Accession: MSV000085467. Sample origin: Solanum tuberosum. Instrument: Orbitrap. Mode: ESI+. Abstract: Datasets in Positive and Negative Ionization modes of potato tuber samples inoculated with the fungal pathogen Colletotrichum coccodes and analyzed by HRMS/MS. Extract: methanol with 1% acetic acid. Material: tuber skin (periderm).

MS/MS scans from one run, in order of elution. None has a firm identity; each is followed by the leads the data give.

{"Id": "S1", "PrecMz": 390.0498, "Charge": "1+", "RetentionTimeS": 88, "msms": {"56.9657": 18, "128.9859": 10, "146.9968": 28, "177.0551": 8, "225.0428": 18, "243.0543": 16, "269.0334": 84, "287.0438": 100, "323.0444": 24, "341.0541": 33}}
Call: No annotation.

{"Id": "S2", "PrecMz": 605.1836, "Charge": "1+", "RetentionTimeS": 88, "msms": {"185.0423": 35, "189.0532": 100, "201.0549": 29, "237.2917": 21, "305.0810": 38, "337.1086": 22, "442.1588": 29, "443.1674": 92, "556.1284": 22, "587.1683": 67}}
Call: Best ion formula, uncertain: C27H34NaO14+. Estimated probability 0.76.
Peaks: m/z 185.0423 C6H10NaO5+; m/z 189.0532 C9H10NaO3+; m/z 201.0549 C12H9O3+; m/z 305.0810 C19H13O4+; m/z 337.1086 C20H17O5+; m/z 443.1674 C22H28NaO8+

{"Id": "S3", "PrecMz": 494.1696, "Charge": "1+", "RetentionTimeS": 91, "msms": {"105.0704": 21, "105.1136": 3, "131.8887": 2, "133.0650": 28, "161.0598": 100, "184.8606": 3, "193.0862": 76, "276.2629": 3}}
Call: C20H32NO11S+; most likely C20H28O11S as [M+NH4]+. No structure assigned. This ion alone may not settle the call. Estimated probability 0.78.
Peaks: m/z 105.0704 C8H9+; m/z 133.0650 C9H9O+; m/z 161.0598 C10H9O2+; m/z 193.0862 C11H13O3+

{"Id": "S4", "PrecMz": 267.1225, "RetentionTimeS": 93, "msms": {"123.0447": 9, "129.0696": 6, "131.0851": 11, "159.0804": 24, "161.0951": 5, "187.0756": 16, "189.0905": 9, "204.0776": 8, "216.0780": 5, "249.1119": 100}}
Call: C14H19O5+; most likely C14H18O5 as [M+H]+. No structure assigned.

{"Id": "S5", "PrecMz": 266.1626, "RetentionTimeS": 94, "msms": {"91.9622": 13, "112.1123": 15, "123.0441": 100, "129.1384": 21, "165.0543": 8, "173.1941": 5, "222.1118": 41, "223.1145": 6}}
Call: By mass alone: 112.1123 C7H14N+.

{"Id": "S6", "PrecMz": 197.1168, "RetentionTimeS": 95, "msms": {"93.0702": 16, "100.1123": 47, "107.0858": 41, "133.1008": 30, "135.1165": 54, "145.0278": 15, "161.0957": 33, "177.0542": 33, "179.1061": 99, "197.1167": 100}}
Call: Best ion formula, uncertain: C11H17O3+. The call may need more than this one scan.

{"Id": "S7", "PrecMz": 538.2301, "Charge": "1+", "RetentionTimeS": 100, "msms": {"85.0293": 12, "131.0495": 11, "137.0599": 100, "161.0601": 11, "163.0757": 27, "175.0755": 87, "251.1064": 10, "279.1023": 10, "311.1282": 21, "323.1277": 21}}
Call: Tentatively COc1cc(C2Oc3c(OC)cc(C=CCO)cc3C2COC2OC(CO)C(O)C(O)C2O)ccc1O or a related isomer (C26H32O11, [M+NH4]+). Estimated probability 0.52.
Peaks: m/z 85.0293 C4H5O2+; m/z 131.0495 C9H7O+; m/z 137.0599 C8H9O2+; m/z 161.0601 C10H9O2+; m/z 163.0757 C10H11O2+; m/z 175.0755 C11H11O2+; m/z 279.1023 C18H15O3+; m/z 311.1282 C19H19O4+
Structure candidates for C26H32O11 [M+NH4]+, most likely first: Dehydrodiconiferyl alcohol 4-O-beta-D-glucopyranoside, COc1cc(C2Oc3c(OC)cc(C=CCO)cc3C2CO)ccc1OC1OC(CO)C(O)C(O)C1O 30%; COc1cc(C2Oc3c(OC)cc(C=CCO)cc3C2COC2OC(CO)C(O)C(O)C2O)ccc1O 5%; COc1cc(C2Oc3c(OC)cc(C=CCOC4OC(CO)C(O)C(O)C4O)cc3C2CO)ccc1O 5%; none of these 60%

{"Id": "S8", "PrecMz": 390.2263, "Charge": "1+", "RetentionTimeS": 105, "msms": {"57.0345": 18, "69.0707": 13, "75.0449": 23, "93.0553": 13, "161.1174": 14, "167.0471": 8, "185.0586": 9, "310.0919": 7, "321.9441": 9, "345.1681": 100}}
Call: Losses from the precursor: C2H7N to 345.1681. By mass alone: 161.1174 C8H17O3+, 93.0553 C3H9O3+, 75.0449 C3H7O2+.

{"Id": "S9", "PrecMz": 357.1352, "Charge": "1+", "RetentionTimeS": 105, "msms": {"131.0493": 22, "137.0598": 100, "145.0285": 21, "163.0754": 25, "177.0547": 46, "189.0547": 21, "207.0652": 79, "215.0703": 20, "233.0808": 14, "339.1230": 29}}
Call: C20H21O6+; most likely C20H20O6 as [M+H]+. No structure assigned. Estimated probability 0.73.
Peaks: m/z 131.0493 C9H7O+; m/z 137.0598 C8H9O2+; m/z 145.0285 C9H5O2+; m/z 163.0754 C10H11O2+; m/z 177.0547 C10H9O3+; m/z 189.0547 C11H9O3+; m/z 207.0652 C11H11O4+; m/z 215.0703 C13H11O3+; m/z 233.0808 C13H13O4+; m/z 339.1230 C20H19O5+

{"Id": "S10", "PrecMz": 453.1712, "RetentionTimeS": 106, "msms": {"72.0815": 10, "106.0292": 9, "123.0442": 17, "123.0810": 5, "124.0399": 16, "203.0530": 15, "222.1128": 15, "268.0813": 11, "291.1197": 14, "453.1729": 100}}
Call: Ion formula C20H30NaO10+; adduct and structure open. This scan alone may not settle the call.

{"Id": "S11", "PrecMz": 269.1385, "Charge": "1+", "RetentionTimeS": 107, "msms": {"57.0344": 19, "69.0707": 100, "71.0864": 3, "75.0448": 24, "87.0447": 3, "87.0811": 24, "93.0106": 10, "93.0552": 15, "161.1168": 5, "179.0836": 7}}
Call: Ion formula C14H21O5+; adduct and structure open. This scan alone may not settle the call. Estimated probability 0.98.
Peaks: m/z 57.0344 C3H5O+; m/z 69.0707 C5H9+; m/z 75.0448 C3H7O2+; m/z 87.0811 C5H11O+; m/z 93.0552 C3H9O3+; m/z 161.1168 C8H17O3+

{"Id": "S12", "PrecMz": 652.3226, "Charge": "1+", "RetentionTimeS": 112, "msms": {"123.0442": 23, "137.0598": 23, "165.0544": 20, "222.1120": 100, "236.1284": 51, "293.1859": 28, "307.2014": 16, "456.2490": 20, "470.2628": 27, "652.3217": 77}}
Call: C35H46N3O9+; most likely C35H45N3O9 as [M+H]+. No structure assigned. Estimated probability 0.93.
Peaks: m/z 123.0442 C7H7O2+; m/z 137.0598 C8H9O2+; m/z 165.0544 C9H9O3+; m/z 236.1284 C13H18NO3+; m/z 293.1859 C16H25N2O3+; m/z 307.2014 C17H27N2O3+; m/z 456.2490 C25H34N3O5+; m/z 470.2628 C23H38N2O8+•; m/z 652.3217 C35H46N3O9+ precursor
Structure candidates for C35H45N3O9 [M+H]+, most likely first: COc1cc(CCC(=O)NCCCCN(CCCNC(=O)CCc2ccc(O)c(O)c2)C(=O)CCc2ccc(O)c(O)c2)ccc1O (in silico) 5%; O=C(CCc1ccc(O)c(O)c1)NCCCCN(CCCNC(=O)CCc1ccc(O)c(O)c1)C(=O)CCCc1ccc(O)c(O)c1 (in silico) 4%; COc1cc(CCC(=O)N(CCCCNC(=O)CCc2ccc(O)c(O)c2)CCCNC(=O)CCc2ccc(O)c(O)c2)ccc1O (in silico) 3%; COc1cc(CCC(=O)NCCCN(CCCCNC(=O)CCc2ccc(O)c(O)c2)C(=O)CCc2ccc(O)c(O)c2)ccc1O (in silico) 3%; none of these 85%

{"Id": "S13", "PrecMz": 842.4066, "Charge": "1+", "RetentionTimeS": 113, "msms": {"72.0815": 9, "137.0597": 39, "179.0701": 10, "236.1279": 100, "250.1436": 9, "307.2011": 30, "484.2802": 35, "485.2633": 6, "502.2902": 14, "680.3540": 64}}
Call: Losses from the precursor: C6H10O5 to 680.3540. By mass alone: 72.0815 C4H10N+.

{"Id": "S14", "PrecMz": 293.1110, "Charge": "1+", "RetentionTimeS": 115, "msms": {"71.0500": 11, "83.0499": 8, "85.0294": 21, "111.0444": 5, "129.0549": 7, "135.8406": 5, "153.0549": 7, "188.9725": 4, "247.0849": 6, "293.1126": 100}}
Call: By mass alone: 153.0549 C8H9O3+, 129.0549 C6H9O3+, 111.0444 C6H7O2+, 83.0499 C5H7O+.

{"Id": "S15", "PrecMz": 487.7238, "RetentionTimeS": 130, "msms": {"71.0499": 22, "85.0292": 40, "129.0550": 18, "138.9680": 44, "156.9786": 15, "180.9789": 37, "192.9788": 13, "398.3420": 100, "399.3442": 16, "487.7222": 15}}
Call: By mass alone: 129.0550 C6H9O3+, 85.0292 C4H5O2+, 71.0499 C4H7O+.

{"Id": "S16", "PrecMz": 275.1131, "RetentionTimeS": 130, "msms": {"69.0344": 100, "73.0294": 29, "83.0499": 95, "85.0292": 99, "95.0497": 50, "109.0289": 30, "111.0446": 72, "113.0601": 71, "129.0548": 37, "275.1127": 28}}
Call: Best ion formula, uncertain: C12H19O7+. Estimated probability 0.73.
Peaks: m/z 69.0344 C4H5O+; m/z 73.0294 C3H5O2+; m/z 83.0499 C5H7O+; m/z 85.0292 C4H5O2+; m/z 95.0497 C6H7O+; m/z 109.0289 C6H5O2+; m/z 111.0446 C6H7O2+; m/z 113.0601 C6H9O2+; m/z 129.0548 C6H9O3+; m/z 275.1127 C12H19O7+ precursor

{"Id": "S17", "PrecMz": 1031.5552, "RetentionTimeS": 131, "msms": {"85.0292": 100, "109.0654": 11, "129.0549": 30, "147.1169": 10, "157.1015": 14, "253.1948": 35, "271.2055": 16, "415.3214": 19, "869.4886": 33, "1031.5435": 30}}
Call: By mass alone: 157.1015 C12H13+, 147.1169 C11H15+, 129.0549 C6H9O3+, 109.0654 C7H9O+, 85.0292 C4H5O2+.

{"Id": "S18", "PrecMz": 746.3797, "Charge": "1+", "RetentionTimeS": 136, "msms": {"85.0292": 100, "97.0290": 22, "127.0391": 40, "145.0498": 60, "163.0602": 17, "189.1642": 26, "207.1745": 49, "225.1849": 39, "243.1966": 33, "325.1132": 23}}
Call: By mass alone: 127.0391 C6H7O3+, 97.0290 C5H5O2+, 85.0292 C4H5O2+.

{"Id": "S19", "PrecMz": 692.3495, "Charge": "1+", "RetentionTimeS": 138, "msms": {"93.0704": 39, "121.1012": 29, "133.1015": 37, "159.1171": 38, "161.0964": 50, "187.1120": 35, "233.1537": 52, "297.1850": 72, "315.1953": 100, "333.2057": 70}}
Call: Best ion formula, uncertain: C32H54NO15+. Estimated probability 0.69.
Peaks: m/z 93.0704 C7H9+; m/z 121.1012 C9H13+; m/z 133.1015 C10H13+; m/z 159.1171 C12H15+; m/z 161.0964 C11H13O+; m/z 187.1120 C13H15O+; m/z 233.1537 C15H21O2+; m/z 297.1850 C20H25O2+; m/z 315.1953 C20H27O3+

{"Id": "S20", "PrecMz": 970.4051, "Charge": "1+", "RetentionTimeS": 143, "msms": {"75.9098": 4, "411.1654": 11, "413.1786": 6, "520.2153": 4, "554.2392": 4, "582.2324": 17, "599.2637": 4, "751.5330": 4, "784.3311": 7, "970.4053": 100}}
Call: C49H57N9NaO11+; most likely C49H57N9O11 as [M+Na]+. No structure assigned. This ion alone may not settle the call. Estimated probability 0.81.

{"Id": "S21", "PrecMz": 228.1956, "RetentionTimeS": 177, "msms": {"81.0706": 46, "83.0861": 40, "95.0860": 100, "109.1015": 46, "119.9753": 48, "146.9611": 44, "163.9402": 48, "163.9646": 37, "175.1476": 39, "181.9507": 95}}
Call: Best ion formula, uncertain: C13H26NO2+. Some main peaks are unassigned, so the spectrum may be mixed.

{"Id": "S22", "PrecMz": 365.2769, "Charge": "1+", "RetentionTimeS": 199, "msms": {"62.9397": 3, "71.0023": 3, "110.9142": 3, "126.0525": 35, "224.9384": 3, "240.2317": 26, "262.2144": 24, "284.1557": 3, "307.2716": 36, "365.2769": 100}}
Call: Ion formula C19H38N2NaO3+; adduct and structure open.

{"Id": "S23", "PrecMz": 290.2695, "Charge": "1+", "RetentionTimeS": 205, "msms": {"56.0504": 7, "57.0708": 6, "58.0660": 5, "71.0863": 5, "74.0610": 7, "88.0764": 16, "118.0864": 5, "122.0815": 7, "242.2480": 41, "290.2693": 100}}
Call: C16H36NO3+; most likely C16H35NO3 as [M+H]+. No structure assigned. Class: Organonitrogen compounds. Estimated probability 0.89.
Peaks: m/z 56.0504 C3H6N+; m/z 57.0708 C4H9+; m/z 58.0660 C3H8N+; m/z 71.0863 C5H11+; m/z 74.0610 C3H8NO+; m/z 88.0764 C4H10NO+; m/z 118.0864 C5H12NO2+; m/z 122.0815 C4H12NO3+; m/z 242.2480 C15H32NO+; m/z 290.2693 C16H36NO3+ precursor
Structure candidates for C16H35NO3 [M+H]+, most likely first: N,N-bis(2-hydroxyethyl)dodecan-1-amine oxide, CCCCCCCCCCCC[N+]([O-])(CCO)CCO 49%; none of these 51%

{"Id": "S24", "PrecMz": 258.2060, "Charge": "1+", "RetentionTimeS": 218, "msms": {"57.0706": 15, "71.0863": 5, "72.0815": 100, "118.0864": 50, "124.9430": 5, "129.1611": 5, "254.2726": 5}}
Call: Tentatively 2-(nonanoylamino)pentanoic acid, CCCCCCCCC(=O)NC(CCC)C(=O)O or a related isomer (C14H27NO3, [M+H]+). Class: Carboxylic acids and derivatives. Estimated probability 0.58.
Peaks: m/z 57.0706 C4H9+; m/z 71.0863 C5H11+; m/z 72.0815 C4H10N+; m/z 118.0864 C5H12NO2+

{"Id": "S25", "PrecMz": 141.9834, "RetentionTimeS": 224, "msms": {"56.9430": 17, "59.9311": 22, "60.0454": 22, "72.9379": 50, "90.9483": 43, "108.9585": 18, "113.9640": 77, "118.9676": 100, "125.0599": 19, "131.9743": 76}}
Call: Likely chromium adduct ion: CrC2H6N2O2+. Estimated probability 0.71.

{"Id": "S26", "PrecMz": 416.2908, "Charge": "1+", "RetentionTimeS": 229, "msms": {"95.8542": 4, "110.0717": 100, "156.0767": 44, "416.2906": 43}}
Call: C24H38N3O3+; most likely C24H37N3O3 as [M+H]+. No structure assigned. Class: Carboxylic acids and derivatives. Estimated probability 0.90.
Peaks: m/z 110.0717 C5H8N3+; m/z 156.0767 C6H10N3O2+; m/z 416.2906 C24H38N3O3+ precursor

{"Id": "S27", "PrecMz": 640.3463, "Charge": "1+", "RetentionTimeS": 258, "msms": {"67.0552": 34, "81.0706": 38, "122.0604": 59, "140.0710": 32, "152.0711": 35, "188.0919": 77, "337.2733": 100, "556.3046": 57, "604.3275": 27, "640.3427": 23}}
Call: C29H55NO12P+; most likely C29H54NO12P as [M+H]+. No structure assigned. Estimated probability 0.90.
Peaks: m/z 67.0552 C5H7+; m/z 81.0706 C6H9+; m/z 122.0604 C7H8NO+; m/z 140.0710 C7H10NO2+; m/z 152.0711 C8H10NO2+; m/z 188.0919 C8H14NO4+; m/z 556.3046 C28H47NO8P+; m/z 604.3275 C29H51NO10P+; m/z 640.3427 C29H55NO12P+ precursor
Structure candidates for C29H54NO12P [M+H]+, most likely first: CCCCCC=CCC=CCCCCCCCC(=O)OCC(O)COP(=O)(O)OCCNCC1(O)OCC(O)C(O)C1O 39%; CCCCCC=CCC=CCCCCCCCC(=O)OC(CO)COP(=O)(O)OCCNCC1(O)OCC(O)C(O)C1O 27%; Hexosyl LPE 18:2, CCCCCC=CCC=CCCCCCCCC(=O)OC(CO)COP(=O)(O)OCCNC1OC(CO)C(O)C(O)C1O 6%; none of these 28%

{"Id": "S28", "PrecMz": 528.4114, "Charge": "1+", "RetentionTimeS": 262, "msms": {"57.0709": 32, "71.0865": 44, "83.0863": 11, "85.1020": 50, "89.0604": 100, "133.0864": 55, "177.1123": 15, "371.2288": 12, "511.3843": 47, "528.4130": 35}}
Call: Tentatively CCCCCCCCCCOCCOCCOCCOCCOCCOCCOCCOCCO or a related isomer (C26H54O9, [M+NH4]+). Class: Organooxygen compounds. Estimated probability 0.70.
Peaks: m/z 57.0709 C4H9+; m/z 71.0865 C5H11+; m/z 83.0863 C6H11+; m/z 85.1020 C6H13+; m/z 89.0604 C4H9O2+; m/z 133.0864 C6H13O3+; m/z 177.1123 C8H17O4+; m/z 371.2288 C16H35O9+; m/z 511.3843 C26H55O9+; m/z 528.4130 C26H58NO9+ precursor
Structure candidates for C26H54O9 [M+NH4]+, most likely first: CCCCCCCCCCOCCOCCOCCOCCOCCOCCOCCOCCO 70%; none of these 30%

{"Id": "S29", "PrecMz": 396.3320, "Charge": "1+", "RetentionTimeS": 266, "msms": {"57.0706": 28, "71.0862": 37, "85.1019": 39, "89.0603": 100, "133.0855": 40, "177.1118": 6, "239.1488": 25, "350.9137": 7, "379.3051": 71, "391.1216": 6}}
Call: Tentatively 2-[2-[2-[2-(2-decoxyethoxy)ethoxy]ethoxy]ethoxy]ethanol, CCCCCCCCCCOCCOCCOCCOCCOCCO or a related isomer (C20H42O6, [M+NH4]+). Class: Organooxygen compounds. Estimated probability 0.50.
Peaks: m/z 57.0706 C4H9+; m/z 71.0862 C5H11+; m/z 85.1019 C6H13+; m/z 89.0603 C4H9O2+; m/z 133.0855 C6H13O3+; m/z 177.1118 C8H17O4+; m/z 239.1488 C10H23O6+; m/z 379.3051 C20H43O6+
Structure candidates for C20H42O6 [M+NH4]+, most likely first: 2-[2-[2-[2-(2-decoxyethoxy)ethoxy]ethoxy]ethoxy]ethanol, CCCCCCCCCCOCCOCCOCCOCCOCCO 50%; CCCCC(C)CCCCOCCOCCOCCOCCOCCO 6%; CCCCCCC(C)CCOCCOCCOCCOCCOCCO 5%; CC(C)CCCCCCCOCCOCCOCCOCCOCCO 4%; CCCCCC(C)CCCOCCOCCOCCOCCOCCO 4%; none of these 31%

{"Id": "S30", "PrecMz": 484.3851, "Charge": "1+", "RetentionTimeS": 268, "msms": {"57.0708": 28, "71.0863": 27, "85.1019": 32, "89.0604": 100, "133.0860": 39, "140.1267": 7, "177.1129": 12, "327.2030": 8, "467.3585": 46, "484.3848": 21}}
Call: Tentatively CCCCCCCCCCOCCOCCOCCOCCOCCOCCOCCO or a related isomer (C24H50O8, [M+NH4]+). Class: Organooxygen compounds. Estimated probability 0.66.
Peaks: m/z 57.0708 C4H9+; m/z 71.0863 C5H11+; m/z 85.1019 C6H13+; m/z 89.0604 C4H9O2+; m/z 133.0860 C6H13O3+; m/z 177.1129 C8H17O4+; m/z 327.2030 C14H31O8+; m/z 467.3585 C24H51O8+; m/z 484.3848 C24H54NO8+ precursor
Structure candidates for C24H50O8 [M+NH4]+, most likely first: CCCCCCCCCCOCCOCCOCCOCCOCCOCCOCCO 66%; none of these 34%

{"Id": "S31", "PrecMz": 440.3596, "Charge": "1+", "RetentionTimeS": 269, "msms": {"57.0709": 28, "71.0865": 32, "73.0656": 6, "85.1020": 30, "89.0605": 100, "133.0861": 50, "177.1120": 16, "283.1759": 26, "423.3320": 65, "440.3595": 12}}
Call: Tentatively CCCCCCCCCCOCCOCCOCCOCCOCCOCCO or a related isomer (C22H46O7, [M+NH4]+). Class: Organooxygen compounds. Estimated probability 0.63.
Peaks: m/z 57.0709 C4H9+; m/z 71.0865 C5H11+; m/z 73.0656 C4H9O+; m/z 85.1020 C6H13+; m/z 89.0605 C4H9O2+; m/z 133.0861 C6H13O3+; m/z 177.1120 C8H17O4+; m/z 283.1759 C12H27O7+; m/z 423.3320 C22H47O7+; m/z 440.3595 C22H50NO7+ precursor
Structure candidates for C22H46O7 [M+NH4]+, most likely first: CCCCCCCCCCOCCOCCOCCOCCOCCOCCO 63%; CC(C)CCCCCCCOCCOCCOCCOCCOCCOCCO 6%; none of these 31%

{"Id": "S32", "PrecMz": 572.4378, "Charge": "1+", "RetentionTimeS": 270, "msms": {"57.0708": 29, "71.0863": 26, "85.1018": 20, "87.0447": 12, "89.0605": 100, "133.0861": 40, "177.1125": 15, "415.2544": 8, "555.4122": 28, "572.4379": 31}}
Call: Tentatively CCCCCCCCCCOCCOCCOCCOCCOCCOCCOCCOCCOCCO or a related isomer (C28H58O10, [M+NH4]+). Class: Organooxygen compounds. Estimated probability 0.51.
Peaks: m/z 57.0708 C4H9+; m/z 71.0863 C5H11+; m/z 85.1018 C6H13+; m/z 87.0447 C4H7O2+; m/z 89.0605 C4H9O2+; m/z 133.0861 C6H13O3+; m/z 177.1125 C8H17O4+; m/z 415.2544 C18H39O10+; m/z 555.4122 C28H59O10+; m/z 572.4379 C28H62NO10+ precursor
Structure candidates for C28H58O10 [M+NH4]+, most likely first: CCCCCCCCCCOCCOCCOCCOCCOCCOCCOCCOCCOCCO 51%; CC(C)CCCCCCCOCCOCCOCCOCCOCCOCCOCCOCCOCCO 4%; none of these 45%

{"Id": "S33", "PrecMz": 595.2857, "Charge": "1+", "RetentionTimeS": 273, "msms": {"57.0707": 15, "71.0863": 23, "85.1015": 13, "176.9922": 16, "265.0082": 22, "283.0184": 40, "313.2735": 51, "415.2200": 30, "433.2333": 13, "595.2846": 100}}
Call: Probably LPI 16:0, C25H49O12P, as [M+Na]+. Estimated probability 0.82.
Peaks: m/z 57.0707 C4H9+; m/z 71.0863 C5H11+; m/z 85.1015 C6H13+; m/z 176.9922 C3H7NaO5P+; m/z 265.0082 C6H11NaO8P+; m/z 313.2735 C19H37O3+; m/z 433.2333 C19H39NaO7P+; m/z 595.2846 C25H49NaO12P+ precursor

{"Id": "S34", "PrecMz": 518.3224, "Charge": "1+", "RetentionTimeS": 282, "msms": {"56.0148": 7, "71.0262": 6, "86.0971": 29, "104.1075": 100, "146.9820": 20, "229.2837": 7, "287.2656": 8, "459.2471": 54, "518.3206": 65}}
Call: Probably LPC 16:0, C24H50NO7P, as [M+Na]+. Estimated probability 0.72.
Peaks: m/z 86.0971 C5H12N+; m/z 104.1075 C5H14NO+; m/z 146.9820 C2H5NaO4P+; m/z 518.3206 C24H50NNaO7P+ precursor
